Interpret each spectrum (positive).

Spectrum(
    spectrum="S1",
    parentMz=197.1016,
    peaks=[(80.9486,100),(153.0637,75,"C5H10N2NaO2+ loss of CH4N2"),(138.0527,63,"C5H9NNaO2+ loss of CH5N3"),(181.0587,47),(155.0794,32,"C5H12N2NaO2+ loss of CH2N2"),(179.0903,15,"C6H12N4NaO+ loss of H2O"),(112.8964,14),(137.0688,11,"C5H10N2NaO+ loss of CH4N2O"),(68.9913,10),(180.0744,9,"C6H11N3NaO2+ loss of NH3"),(57.0708,9,"C4H9+"),(67.0549,5)]
)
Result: Likely formula C6H14N4O2 ([M+Na]+, ion C6H14N4NaO2+). RT 0.8 min.
Ranked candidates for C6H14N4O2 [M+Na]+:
  Arginine, NC(N)=NCCCC(N)C(=O)O (13%)
  not listed (87%)

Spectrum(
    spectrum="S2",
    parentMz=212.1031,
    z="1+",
    peaks=[(124.0872,100,"C6H10N3+ loss of C3H4O3"),(212.1033,34,"C9H14N3O3+ precursor"),(166.0977,28,"C8H12N3O+ loss of CH2O2"),(170.0926,25,"C7H12N3O2+ loss of C2H2O"),(109.0763,20,"C6H9N2+"),(194.0936,8,"C9H12N3O2+ loss of H2O"),(83.0609,4,"C4H7N2+"),(148.0867,3),(90.0561,2)]
)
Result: [M+H]+ of C9H13N3O3; best candidate, uncertain: N-Acetyl-1-methyl-histidine, CC(=O)NC(Cc1cn(C)cn1)C(=O)O. Class: Carboxylic acids and derivatives. RT 1.0 min.
Ranked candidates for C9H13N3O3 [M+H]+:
  N-Acetyl-1-methyl-histidine, CC(=O)NC(Cc1cn(C)cn1)C(=O)O (52%)
  N-Acetyl-3-methylhistidine, CC(=O)NC(Cc1cncn1C)C(=O)O (5%)
  not listed (43%)

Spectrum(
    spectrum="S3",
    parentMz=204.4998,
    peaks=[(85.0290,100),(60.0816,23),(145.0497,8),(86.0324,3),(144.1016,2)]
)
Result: No formula scored well. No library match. RT 1.2 min.

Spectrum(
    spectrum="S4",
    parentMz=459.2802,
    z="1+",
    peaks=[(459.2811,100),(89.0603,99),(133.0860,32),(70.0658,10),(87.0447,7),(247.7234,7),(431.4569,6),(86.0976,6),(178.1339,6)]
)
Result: No formula scored well. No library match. RT 5.0 min.

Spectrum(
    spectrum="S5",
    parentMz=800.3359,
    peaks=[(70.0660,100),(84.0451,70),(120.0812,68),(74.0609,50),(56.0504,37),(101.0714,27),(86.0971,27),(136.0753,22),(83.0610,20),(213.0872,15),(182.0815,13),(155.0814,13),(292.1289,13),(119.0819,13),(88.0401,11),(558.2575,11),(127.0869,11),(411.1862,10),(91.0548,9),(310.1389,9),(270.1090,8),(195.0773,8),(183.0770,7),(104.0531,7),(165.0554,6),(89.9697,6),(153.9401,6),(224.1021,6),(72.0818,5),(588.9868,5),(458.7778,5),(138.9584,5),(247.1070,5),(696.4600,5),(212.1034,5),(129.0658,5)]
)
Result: No formula scored well. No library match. RT 5.3 min.

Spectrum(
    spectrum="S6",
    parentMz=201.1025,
    peaks=[(159.0919,100,"C10H11N2+ loss of C2H2O"),(132.0811,23,"C9H10N+ loss of C3H3NO"),(201.1026,17,"C12H13N2O+ precursor"),(55.9353,15),(67.0550,9,"C5H7+"),(56.9357,9),(93.0371,7),(137.0964,6),(114.0553,6),(95.0858,5),(127.0072,5),(146.9607,5),(142.0645,5),(123.9259,5),(155.9746,5)]
)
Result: Ion formula probably C12H13N2O+. This ion alone may not settle the call. RT 5.4 min.

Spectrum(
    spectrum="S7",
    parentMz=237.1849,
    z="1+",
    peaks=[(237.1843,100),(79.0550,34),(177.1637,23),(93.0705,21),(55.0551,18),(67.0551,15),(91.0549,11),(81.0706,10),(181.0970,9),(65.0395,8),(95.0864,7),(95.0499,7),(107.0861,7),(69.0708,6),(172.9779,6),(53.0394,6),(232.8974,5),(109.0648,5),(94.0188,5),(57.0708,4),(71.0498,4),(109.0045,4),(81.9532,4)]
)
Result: Neutral losses: C2H4O2 to 177.1637. No formula scored well. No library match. RT 6.8 min.

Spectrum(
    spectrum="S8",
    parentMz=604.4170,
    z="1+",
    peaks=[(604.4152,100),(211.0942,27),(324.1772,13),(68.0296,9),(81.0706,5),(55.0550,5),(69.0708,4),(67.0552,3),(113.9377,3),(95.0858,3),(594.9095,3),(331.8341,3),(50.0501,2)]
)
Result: No formula scored well. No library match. RT 14.1 min.

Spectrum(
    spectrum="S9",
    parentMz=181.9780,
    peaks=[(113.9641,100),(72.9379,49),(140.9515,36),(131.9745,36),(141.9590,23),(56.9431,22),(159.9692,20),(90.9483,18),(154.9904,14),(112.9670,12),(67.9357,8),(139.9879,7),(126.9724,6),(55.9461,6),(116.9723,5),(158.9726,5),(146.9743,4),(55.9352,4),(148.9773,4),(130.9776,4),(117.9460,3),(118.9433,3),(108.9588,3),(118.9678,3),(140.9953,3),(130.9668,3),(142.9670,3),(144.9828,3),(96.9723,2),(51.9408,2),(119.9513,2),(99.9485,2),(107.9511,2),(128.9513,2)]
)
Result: Reads as inorganic or metal-containing ion. RT 15.8 min.

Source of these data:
Species: Mus musculus
Mass spectrometer: Q Exactive
Preparation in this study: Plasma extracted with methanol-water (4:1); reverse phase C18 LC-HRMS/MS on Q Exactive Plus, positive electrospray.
Material: blood plasma
Health: healthy
Treatment: antibiotics
Method: C18 positive, Q Exactive Plus
Extract: methanol-water (4:1)
Strain: C57Bl/6j
Study: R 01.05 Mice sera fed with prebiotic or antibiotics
